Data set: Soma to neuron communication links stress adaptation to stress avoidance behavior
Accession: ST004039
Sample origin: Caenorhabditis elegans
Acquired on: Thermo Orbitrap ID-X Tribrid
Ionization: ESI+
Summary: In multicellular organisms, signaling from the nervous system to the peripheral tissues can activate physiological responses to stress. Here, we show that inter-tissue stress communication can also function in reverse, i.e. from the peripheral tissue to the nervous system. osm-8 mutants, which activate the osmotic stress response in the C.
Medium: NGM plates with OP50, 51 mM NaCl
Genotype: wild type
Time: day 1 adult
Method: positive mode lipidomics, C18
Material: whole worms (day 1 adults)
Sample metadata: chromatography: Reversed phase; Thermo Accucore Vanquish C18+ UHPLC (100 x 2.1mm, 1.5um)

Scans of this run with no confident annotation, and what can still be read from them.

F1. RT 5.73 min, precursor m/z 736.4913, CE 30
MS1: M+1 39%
strong (>30%): 184.0732 [C5H15NO4P+]
medium (5-30%): 84.0809 [C5H10N+]
weak (<5%): 123.1172 [C9H15+]
Call: Best ion formula, uncertain: C41H71NO8P+. Likely class: Glycerophospholipids. (p = 0.82)

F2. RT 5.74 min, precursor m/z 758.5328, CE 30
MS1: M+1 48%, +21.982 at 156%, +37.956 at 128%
strong (>30%): 184.0731 [C5H15NO4P+]
weak (<5%): 86.0963 [C5H12N+] 184.0523
Call: Best ion formula, uncertain: C41H77NO9P+.

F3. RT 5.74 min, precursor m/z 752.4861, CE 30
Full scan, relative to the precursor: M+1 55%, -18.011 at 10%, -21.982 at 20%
strong (>30%): 184.0733 [C5H15NO4P+] 313.2735 [C19H37O3+] 611.4664 [C39H63O5+]
medium (5-30%): 233.8920 409.4311
Call: Best ion formula, uncertain: C41H71NO9P+. Likely class: Glycerophospholipids. (p = 0.56)
